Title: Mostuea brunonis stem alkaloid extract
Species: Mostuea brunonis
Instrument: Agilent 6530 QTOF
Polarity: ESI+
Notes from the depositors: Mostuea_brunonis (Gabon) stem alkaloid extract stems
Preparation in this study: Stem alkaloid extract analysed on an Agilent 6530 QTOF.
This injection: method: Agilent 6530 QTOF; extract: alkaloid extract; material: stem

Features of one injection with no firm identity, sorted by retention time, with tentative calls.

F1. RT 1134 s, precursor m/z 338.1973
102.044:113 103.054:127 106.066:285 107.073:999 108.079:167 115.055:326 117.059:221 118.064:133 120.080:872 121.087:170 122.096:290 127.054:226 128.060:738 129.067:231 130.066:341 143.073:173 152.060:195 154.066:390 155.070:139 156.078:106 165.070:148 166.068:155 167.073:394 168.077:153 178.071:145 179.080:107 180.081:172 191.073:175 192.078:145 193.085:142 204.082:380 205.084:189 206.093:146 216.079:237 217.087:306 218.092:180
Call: By mass alone: 127.054 C10H7+, 122.096 C8H12N+, 120.080 C8H10N+, 118.064 C8H8N+, 103.054 C8H7+. Commonly read as 120.080 (phenylalanine immonium), though other structures fit.

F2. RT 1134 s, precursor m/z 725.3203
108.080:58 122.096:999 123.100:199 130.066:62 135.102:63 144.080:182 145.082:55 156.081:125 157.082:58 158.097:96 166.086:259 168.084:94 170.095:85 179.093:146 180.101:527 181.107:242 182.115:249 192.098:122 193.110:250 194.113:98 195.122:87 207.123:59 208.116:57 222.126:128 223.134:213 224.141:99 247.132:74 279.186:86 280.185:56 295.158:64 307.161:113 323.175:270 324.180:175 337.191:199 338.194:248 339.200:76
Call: By mass alone: 170.095 C12H12N+, 166.086 C9H12NO2+, 144.080 C10H10N+, 122.096 C8H12N+.

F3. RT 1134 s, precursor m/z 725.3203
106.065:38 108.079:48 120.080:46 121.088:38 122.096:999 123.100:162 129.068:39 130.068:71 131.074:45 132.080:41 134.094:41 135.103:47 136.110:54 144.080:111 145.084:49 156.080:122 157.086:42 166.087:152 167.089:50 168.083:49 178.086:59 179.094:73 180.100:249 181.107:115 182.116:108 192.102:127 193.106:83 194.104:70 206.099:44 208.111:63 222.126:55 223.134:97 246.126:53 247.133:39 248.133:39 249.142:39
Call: By mass alone: 156.080 C11H10N+, 144.080 C10H10N+, 122.096 C8H12N+.

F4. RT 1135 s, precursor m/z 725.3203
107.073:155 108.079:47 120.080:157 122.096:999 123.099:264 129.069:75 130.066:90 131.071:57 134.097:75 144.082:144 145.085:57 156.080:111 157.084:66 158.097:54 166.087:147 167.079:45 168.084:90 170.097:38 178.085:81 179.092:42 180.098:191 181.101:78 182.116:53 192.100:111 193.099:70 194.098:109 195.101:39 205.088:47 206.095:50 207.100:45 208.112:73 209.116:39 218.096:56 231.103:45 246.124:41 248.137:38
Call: By mass alone: 156.080 C11H10N+, 129.069 C10H9+, 122.096 C8H12N+, 120.080 C8H10N+. Commonly read as 120.080 (phenylalanine immonium), though other structures fit.

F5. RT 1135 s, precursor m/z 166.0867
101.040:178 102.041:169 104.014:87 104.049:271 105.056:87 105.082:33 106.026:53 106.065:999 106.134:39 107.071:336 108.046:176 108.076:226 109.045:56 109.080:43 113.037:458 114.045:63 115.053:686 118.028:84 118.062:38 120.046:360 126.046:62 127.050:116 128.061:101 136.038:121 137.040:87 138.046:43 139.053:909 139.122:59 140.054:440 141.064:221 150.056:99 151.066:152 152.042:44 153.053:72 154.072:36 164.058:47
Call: Composition C9H12NO2+; not identified further. This scan alone may not settle the call. Much of the strong signal is not assigned to this ion.

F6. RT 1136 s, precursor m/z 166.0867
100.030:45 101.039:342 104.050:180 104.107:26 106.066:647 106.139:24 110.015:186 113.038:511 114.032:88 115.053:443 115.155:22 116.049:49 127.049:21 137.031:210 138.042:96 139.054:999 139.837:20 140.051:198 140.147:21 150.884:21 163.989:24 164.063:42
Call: Composition C9H12NO2+; not identified further. This scan alone may not settle the call. Much of the strong signal is not assigned to this ion.

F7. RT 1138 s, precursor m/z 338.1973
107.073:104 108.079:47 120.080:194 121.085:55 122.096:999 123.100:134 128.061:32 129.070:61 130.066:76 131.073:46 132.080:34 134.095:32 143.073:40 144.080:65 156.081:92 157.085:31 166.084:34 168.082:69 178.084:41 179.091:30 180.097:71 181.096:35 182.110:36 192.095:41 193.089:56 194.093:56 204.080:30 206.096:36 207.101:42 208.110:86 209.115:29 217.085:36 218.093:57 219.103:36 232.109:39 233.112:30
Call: By mass alone: 144.080 C10H10N+, 122.096 C8H12N+, 120.080 C8H10N+. Commonly read as 120.080 (phenylalanine immonium), though other structures fit. Candidate ion formulas, none certain: C18H28NO5+ (48% of fragment height).

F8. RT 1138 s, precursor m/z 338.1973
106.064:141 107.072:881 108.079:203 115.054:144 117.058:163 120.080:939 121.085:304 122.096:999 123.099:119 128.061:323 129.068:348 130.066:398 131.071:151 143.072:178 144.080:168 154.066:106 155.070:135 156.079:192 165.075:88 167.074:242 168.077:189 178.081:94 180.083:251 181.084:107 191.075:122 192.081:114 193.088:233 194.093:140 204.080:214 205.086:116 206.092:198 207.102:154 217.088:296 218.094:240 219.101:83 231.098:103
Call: By mass alone: 165.075 C6H13O5+, 155.070 C8H11O3+, 144.080 C10H10N+, 122.096 C8H12N+, 120.080 C8H10N+, 115.054 C9H7+, 106.064 C7H8N+. Commonly read as 120.080 (phenylalanine immonium), though other structures fit. Candidate ion formulas, none certain: C18H28NO5+ (46% of fragment height).

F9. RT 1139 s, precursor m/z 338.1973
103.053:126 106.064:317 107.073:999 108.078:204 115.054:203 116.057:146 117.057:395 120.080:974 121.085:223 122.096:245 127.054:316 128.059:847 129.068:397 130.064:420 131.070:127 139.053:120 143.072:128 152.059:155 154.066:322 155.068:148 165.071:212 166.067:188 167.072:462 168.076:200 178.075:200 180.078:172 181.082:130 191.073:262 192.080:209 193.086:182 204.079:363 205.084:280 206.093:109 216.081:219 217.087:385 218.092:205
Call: By mass alone: 130.064 C9H8N+, 127.054 C10H7+, 122.096 C8H12N+, 120.080 C8H10N+, 115.054 C9H7+, 106.064 C7H8N+, 103.053 C8H7+. Commonly read as 130.064 (indole methylene), 120.080 (phenylalanine immonium), though other structures fit.

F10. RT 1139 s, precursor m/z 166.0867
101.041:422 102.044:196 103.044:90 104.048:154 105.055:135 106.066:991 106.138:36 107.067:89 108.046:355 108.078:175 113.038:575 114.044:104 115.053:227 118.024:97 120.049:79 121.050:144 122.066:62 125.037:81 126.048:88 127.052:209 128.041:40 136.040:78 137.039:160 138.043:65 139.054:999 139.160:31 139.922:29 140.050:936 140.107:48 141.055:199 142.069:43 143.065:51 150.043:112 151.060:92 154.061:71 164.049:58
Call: Composition C9H12NO2+; not identified further. This scan alone may not settle the call. Much of the strong signal is not assigned to this ion.

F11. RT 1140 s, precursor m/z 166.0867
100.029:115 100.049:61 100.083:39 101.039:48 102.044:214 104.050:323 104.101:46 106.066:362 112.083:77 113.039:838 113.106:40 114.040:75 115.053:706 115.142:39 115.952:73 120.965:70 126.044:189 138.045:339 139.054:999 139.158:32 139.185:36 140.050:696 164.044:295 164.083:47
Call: Composition C9H12NO2+; not identified further. This scan alone may not settle the call.

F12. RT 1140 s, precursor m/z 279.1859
103.053:26 106.063:31 107.073:568[C7H9N+•] 108.076:79 115.052:26 117.068:41 118.061:37 120.081:701[C8H10N+] 121.086:147 122.096:999[C8H12N+] 123.100:156 128.061:93 129.070:244[C10H9+] 130.067:70 134.096:77[C9H12N+] 143.073:26 144.078:98 154.065:40 155.071:44 156.081:130[C11H10N+] 157.088:34 167.073:59 168.081:39 178.073:33 180.082:50 191.071:30 192.075:32 193.088:44 204.080:55 205.088:82 206.092:51 217.087:40 218.092:78 219.100:30 220.110:28 232.110:37
Call: C19H23N2+; most likely C19H22N2 as [M+H]+. No structure assigned. (p = 0.86).
Candidates for C19H22N2 [M+H]+, with the chance of each: sarpagan, CC=C1CN2C3CC1C(C)C2Cc1c3[nH]c2ccccc12 0.15; CCC1=CC2CC3c4[nH]c5ccccc5c4CCN(C2)C13 0.05; Pericine, C=C1c2[nH]c3ccccc3c2CCN2CCC1C(=CC)C2 0.03; something else 0.77

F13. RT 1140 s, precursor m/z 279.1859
103.054:60[C8H7+] 104.053:81 106.065:266[C7H8N+] 107.073:907[C7H9N+•] 108.076:249 115.052:212 117.060:97 120.080:935[C8H10N+] 121.083:271 122.096:387[C8H12N+] 126.044:56 127.053:429[C10H7+] 128.061:999[C10H8+•] 129.068:452 130.067:212 144.078:106 151.052:49 152.062:93 154.065:287[C11H8N+] 155.069:111 156.078:53 165.069:95[C13H9+] 167.072:255[C12H9N+•] 168.078:136 178.068:97 179.075:102 180.078:184 191.001:58 191.074:103 193.088:92 204.081:332 205.084:132 206.085:94 217.088:148 218.093:204 230.096:57
Call: C19H23N2+; most likely C19H22N2 as [M+H]+. No structure assigned. (p = 0.86)

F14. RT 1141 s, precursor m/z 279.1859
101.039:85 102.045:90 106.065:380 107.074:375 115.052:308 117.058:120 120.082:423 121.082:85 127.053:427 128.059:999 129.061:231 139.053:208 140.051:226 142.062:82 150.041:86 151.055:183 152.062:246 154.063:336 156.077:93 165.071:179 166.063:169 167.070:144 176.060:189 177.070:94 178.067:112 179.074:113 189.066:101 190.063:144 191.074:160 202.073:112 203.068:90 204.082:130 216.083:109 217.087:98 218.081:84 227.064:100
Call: Composition C19H23N2+; not identified further. This scan alone may not settle the call. Much of the strong signal is not assigned to this ion.

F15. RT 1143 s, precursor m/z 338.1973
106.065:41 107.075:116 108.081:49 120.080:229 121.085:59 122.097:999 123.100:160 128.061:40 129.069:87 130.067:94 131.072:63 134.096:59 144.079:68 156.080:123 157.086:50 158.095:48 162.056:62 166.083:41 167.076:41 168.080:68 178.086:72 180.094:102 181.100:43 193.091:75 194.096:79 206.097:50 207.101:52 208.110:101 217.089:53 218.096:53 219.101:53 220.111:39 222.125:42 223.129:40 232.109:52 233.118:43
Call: By mass alone: 134.096 C9H12N+, 120.080 C8H10N+. Commonly read as 120.080 (phenylalanine immonium), though other structures fit.

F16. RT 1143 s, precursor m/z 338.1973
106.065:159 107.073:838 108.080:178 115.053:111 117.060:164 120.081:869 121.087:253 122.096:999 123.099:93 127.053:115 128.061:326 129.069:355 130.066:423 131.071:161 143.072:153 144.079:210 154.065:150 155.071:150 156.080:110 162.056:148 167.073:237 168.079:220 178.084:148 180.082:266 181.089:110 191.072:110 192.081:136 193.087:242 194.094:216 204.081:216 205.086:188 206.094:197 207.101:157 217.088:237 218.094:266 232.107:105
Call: By mass alone: 127.053 C10H7+, 122.096 C8H12N+, 120.081 C8H10N+, 115.053 C9H7+, 108.080 C7H10N+. Commonly read as 120.081 (phenylalanine immonium), though other structures fit.
